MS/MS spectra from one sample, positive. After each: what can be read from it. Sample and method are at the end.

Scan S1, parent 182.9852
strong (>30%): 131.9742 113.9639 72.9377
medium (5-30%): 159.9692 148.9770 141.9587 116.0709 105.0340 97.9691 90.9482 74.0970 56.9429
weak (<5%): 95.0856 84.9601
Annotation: Reads as inorganic or metal-containing ion. Elutes at 7.5 min.

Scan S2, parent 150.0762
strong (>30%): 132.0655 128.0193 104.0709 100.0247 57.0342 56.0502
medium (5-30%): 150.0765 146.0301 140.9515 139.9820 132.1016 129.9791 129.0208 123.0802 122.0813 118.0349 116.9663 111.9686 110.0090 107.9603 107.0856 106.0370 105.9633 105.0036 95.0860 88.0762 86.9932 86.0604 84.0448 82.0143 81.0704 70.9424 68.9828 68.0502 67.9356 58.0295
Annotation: Likely formula C5H11NO4 ([M+H]+, ion C5H12NO4+). Elutes at 7.5 min.

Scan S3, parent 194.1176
strong (>30%): 194.1175 [C11H16NO2+ (precursor)] 135.0441 [C8H7O2+ (C3H9N lost)]
medium (5-30%): 170.9725 149.9613 149.0598 [C9H9O2+ (C2H7N lost)] 141.9703 138.0659 136.0475 131.9510 121.1011 [C9H13+ (C2H3NO2 lost)] 113.9640 113.9406 109.9591 109.1014 [C8H13+ (C3H3NO2 lost)] 95.0858 [C7H11+ (C4H5NO2 lost)] 89.0602 82.9337 81.0703 [C6H9+ (C5H7NO2 lost)] 70.0656 [C4H8N+ (C7H8O2 lost)] 58.0659 [C3H8N+ (C8H8O2 lost)] 57.0704 [C4H9+ (C7H7NO2 lost)]
weak (<5%): 179.1074 172.9764 142.9821 135.1164 [C10H15+ (CHNO2 lost)] 131.9743 125.9641 119.9509 107.0858 [C8H11+ (C3H5NO2 lost)] 107.0496 [C7H7O+ (C4H9NO lost)] 97.0655 [C6H9O+ (C5H7NO lost)] 93.0701 [C7H9+ (C4H7NO2 lost)] 83.9302 72.0813 [C4H10N+ (C7H6O2 lost)] 69.0703 [C5H9+ (C6H7NO2 lost)] 67.0548 [C5H7+ (C6H9NO2 lost)]
Annotation: Likely formula C11H15NO2 ([M+H]+, ion C11H16NO2+). Elutes at 7.5 min.

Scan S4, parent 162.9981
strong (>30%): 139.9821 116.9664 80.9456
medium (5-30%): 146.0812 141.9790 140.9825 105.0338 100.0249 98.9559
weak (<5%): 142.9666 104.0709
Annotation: Reads as inorganic or metal-containing ion. Elutes at 7.6 min.

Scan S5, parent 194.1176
strong (>30%): 194.1174 [C11H16NO2+ (precursor)] 135.0441 [C8H7O2+ (C3H9N lost)] 58.0658 [C3H8N+ (C8H8O2 lost)]
medium (5-30%): 170.9735 149.9607 141.9704 138.0658 136.0475 135.1167 [C10H15+ (CHNO2 lost)] 131.9745 113.9637 109.9587 109.1013 [C8H13+ (C3H3NO2 lost)] 107.0854 [C8H11+ (C3H5NO2 lost)] 95.0857 [C7H11+ (C4H5NO2 lost)] 89.0603 83.9300 70.0656 [C4H8N+ (C7H8O2 lost)] 57.0705 [C4H9+ (C7H7NO2 lost)] 57.0340 [C3H5O+ (C8H11NO lost)]
weak (<5%): 137.0967 [C9H13O+ (C2H3NO lost)] 131.9506 113.9413 93.0703 [C7H9+ (C4H7NO2 lost)] 83.0861 [C6H11+ (C5H5NO2 lost)] 82.9338 81.0704 [C6H9+ (C5H7NO2 lost)]
Annotation: Likely formula C11H15NO2 ([M+H]+, ion C11H16NO2+). Elutes at 7.6 min.

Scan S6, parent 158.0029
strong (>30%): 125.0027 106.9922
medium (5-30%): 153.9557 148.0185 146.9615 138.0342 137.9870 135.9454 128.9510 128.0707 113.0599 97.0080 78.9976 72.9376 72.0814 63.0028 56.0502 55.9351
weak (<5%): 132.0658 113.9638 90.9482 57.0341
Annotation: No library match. No confident formula. Elutes at 7.5 min.

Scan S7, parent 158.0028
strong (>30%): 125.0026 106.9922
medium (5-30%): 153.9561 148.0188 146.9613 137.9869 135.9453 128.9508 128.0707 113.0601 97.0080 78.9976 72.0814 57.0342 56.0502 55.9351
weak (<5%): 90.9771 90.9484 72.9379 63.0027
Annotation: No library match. No confident formula. Elutes at 7.6 min.

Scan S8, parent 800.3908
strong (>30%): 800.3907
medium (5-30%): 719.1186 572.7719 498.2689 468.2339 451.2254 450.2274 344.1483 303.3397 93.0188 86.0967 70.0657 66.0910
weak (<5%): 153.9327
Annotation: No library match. No confident formula. Fragments with one fitting formula: 86.0967 C5H12N+, 70.0657 C4H8N+. Elutes at 7.7 min.

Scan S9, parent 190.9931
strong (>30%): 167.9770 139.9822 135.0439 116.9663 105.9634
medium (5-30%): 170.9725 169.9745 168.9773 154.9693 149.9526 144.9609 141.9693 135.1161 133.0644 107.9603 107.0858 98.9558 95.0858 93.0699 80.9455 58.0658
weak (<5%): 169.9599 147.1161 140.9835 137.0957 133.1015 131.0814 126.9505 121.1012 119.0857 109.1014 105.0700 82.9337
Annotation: Reads as inorganic or metal-containing ion. Elutes at 7.6 min.

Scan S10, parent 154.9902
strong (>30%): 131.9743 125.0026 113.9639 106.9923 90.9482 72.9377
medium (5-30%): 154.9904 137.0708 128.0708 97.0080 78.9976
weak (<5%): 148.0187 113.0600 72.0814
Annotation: Reads as iron adduct ion (FeC4H7N2O+). Elutes at 7.5 min.

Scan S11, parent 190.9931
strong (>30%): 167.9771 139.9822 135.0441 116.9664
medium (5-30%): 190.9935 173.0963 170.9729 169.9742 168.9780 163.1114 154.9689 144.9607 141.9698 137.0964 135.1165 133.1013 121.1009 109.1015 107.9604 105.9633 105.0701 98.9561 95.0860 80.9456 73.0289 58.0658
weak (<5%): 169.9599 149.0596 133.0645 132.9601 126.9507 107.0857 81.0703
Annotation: Reads as inorganic or metal-containing ion. Elutes at 7.5 min.

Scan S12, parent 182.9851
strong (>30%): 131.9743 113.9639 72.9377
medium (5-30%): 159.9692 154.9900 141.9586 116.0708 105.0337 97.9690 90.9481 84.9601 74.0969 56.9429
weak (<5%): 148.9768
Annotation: Reads as inorganic or metal-containing ion. Elutes at 7.6 min.

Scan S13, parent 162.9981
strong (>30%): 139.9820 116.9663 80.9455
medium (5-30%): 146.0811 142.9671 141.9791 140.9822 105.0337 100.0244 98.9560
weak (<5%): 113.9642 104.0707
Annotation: Reads as inorganic or metal-containing ion. Elutes at 7.6 min.

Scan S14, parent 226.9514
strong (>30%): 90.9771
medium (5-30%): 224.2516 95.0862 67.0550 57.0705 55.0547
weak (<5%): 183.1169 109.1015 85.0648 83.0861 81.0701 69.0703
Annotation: Reads as salt cluster ion (C3H3O6Na4+). Elutes at 7.6 min.

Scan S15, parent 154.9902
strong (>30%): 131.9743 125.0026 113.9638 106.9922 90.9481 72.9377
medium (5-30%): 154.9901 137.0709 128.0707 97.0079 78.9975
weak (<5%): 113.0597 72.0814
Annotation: Reads as iron adduct ion (FeC4H7N2O+). Elutes at 7.6 min.

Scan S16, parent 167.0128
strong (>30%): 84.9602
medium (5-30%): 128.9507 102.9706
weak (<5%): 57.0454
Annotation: Reads as inorganic or metal-containing ion. Elutes at 7.7 min.

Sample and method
Mass spectrometer: Q Exactive HF
Run details: run type: blank
Project: Tuebingen Forest Soil Meta-Metabolome
